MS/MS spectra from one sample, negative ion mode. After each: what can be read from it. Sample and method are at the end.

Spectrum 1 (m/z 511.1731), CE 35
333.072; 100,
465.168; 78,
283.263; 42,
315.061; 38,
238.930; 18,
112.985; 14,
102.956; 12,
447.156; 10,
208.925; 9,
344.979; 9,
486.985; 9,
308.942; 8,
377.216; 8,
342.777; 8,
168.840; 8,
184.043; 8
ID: Losses from the precursor: CH2O2 to 465.168. The spectrum may be mixed. Elutes at 2.3 min.

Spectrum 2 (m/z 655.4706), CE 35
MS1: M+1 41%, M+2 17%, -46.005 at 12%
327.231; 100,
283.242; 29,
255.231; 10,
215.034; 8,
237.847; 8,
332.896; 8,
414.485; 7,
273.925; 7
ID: Ion formula probably C42H64NaO4-. This ion alone may not settle the call. (p = 0.89). Elutes at 2.3 min.
Peak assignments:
255.231 C16H31O2-
215.034 C12H7O4-

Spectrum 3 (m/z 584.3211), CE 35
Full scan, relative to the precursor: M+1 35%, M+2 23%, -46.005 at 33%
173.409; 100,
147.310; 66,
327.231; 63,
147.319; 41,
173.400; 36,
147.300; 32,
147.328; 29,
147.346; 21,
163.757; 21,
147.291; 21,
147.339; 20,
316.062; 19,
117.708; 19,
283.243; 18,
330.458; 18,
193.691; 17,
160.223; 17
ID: Ion formula probably C26H51NO11P-. This ion alone may not settle the call. Much of the strong signal is not assigned to this ion. Elutes at 2.3 min.

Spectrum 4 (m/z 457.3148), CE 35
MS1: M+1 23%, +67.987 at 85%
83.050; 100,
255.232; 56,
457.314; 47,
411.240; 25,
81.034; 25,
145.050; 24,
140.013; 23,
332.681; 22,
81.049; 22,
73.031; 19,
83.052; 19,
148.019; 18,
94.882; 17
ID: Ion formula probably C25H45O7-. Elutes at 2.4 min.
Peak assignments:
457.314 C25H45O7- precursor
255.232 C16H31O2-
145.050 C6H9O4-
83.050 C5H7O-
81.034 C5H5O-

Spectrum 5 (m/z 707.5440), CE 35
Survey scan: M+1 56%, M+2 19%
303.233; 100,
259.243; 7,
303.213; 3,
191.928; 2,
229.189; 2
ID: Ranked ion formulas (unconfirmed): C42H75O8- (84% of fragment height); C37H75N2O10- (92% of fragment height). The first would be C42H76O8 as [M-H]-. Under C42H75O8-: main product ions: 303.233 C20H31O2-, 259.243 C19H31-. Elutes at 2.4 min.

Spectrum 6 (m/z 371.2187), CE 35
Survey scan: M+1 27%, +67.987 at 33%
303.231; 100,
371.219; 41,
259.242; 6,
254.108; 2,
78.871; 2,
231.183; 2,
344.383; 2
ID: Ranked ion formulas (unconfirmed): C23H31O4- (78% of fragment height). Elutes at 2.5 min.

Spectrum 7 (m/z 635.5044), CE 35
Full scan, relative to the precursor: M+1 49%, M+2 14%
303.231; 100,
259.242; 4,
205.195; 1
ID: [M-H]- of C42H68O4; a weak lead is CCC=CCC=CCC=CCC=CCCCCCCC(=O)OC(C=CCC=CCC=CCCCCC)CCCCCCCC(=O)O or something close to it. (p = 0.61). Elutes at 2.5 min.
Peak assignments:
303.231 C20H31O2-
259.242 C19H31-
Structure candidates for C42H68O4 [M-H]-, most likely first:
61% CCC=CCC=CCC=CCC=CCCCCCCC(=O)OC(C=CCC=CCC=CCCCCC)CCCCCCCC(=O)O
39% other

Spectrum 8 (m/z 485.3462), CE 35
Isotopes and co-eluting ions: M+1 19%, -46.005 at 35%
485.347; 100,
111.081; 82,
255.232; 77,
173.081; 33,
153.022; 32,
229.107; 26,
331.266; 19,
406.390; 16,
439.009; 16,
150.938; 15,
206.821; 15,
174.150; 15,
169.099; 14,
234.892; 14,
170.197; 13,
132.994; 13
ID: The ion is C27H49O7-. Likely class: Glycerolipids. This scan alone may not settle the call. (p = 0.97). Elutes at 2.5 min.
Peak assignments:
485.347 C27H49O7- precursor
255.232 C16H31O2-
229.107 C11H17O5-
173.081 C8H13O4-
111.081 C7H11O-

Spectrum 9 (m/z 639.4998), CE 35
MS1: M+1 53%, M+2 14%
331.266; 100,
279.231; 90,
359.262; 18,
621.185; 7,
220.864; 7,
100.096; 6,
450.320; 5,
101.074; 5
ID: Ion C41H67O5-, likely [M-H]- of C41H68O5; structure open. This scan alone may not settle the call. (p = 0.70). Elutes at 2.6 min.
Peak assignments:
331.266 C22H35O2-
279.231 C18H31O2-

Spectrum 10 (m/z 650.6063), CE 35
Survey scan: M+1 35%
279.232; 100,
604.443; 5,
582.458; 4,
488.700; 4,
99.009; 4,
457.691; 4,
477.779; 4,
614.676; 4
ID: Ranked ion formulas (unconfirmed): C41H80NO4- (49% of fragment height). Under C41H80NO4-: peaks explained: 279.232 C18H31O2-, 99.009 C4H3O3-. Elutes at 2.6 min.

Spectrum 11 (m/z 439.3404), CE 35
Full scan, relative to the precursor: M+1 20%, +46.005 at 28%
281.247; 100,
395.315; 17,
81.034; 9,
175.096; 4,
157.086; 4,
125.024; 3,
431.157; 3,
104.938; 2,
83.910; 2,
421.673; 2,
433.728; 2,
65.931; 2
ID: Ion C26H47O5-, likely [M-H]- of C26H48O5; structure open. This scan alone may not settle the call. (p = 0.89). Elutes at 2.6 min.
Peak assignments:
395.315 C24H43O4- (loss of C2H4O)
281.247 C18H33O2-
175.096 C8H15O4-
81.034 C5H5O-

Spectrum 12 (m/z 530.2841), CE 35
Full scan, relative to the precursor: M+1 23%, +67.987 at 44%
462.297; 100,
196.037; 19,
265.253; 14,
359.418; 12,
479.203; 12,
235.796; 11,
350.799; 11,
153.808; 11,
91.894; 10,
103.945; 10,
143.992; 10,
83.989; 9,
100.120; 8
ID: Probably LPE O-18:2, C23H46NO6P, as [M-H+HCOONa]-. This ion alone may not settle the call. (p = 0.71). Elutes at 2.7 min.

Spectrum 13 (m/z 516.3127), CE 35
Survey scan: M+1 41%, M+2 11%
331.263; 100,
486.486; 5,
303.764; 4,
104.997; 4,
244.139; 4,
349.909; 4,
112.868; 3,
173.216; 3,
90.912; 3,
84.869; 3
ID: Ranked ion formulas (unconfirmed): C33H42NO4- (44% of fragment height); C30H46NO4S- (51% of fragment height). Elutes at 2.8 min.

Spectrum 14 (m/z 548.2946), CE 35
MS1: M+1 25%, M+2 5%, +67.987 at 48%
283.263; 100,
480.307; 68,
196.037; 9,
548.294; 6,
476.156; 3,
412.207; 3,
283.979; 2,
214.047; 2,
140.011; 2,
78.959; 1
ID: Tentatively the lipid LPE 18:0 (C23H48NO7P, [M-H+HCOONa]-). This ion alone may not settle the call. (p = 0.69). Elutes at 2.9 min.
Peak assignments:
548.294 C24H48NNaO9P- precursor
283.263 C18H35O2-

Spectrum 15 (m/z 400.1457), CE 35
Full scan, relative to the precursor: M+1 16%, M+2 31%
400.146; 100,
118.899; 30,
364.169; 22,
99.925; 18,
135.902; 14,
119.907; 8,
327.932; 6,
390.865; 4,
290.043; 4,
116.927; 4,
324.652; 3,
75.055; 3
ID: Reads as chromium adduct ion (CrC18H33O4Cl-). (p = 0.57). Elutes at 2.9 min.

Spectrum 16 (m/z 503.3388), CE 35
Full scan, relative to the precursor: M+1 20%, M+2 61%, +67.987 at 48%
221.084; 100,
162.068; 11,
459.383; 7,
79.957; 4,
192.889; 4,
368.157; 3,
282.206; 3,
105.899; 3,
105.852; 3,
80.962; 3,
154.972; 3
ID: Ranked ion formulas (unconfirmed): C30H48ClN2O2- (56% of fragment height). Elutes at 2.9 min.

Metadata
Organism or sample type: Homo sapiens
Instrument: Obitrap ID-X Tribrid
Clinical group: deceased body donor
Decomposition stage: Fresh
Time: 2-10 days (fresh, pre-placement)
Material: tibial bone
Method: HILIC, negative ESI, metabolomics
Study: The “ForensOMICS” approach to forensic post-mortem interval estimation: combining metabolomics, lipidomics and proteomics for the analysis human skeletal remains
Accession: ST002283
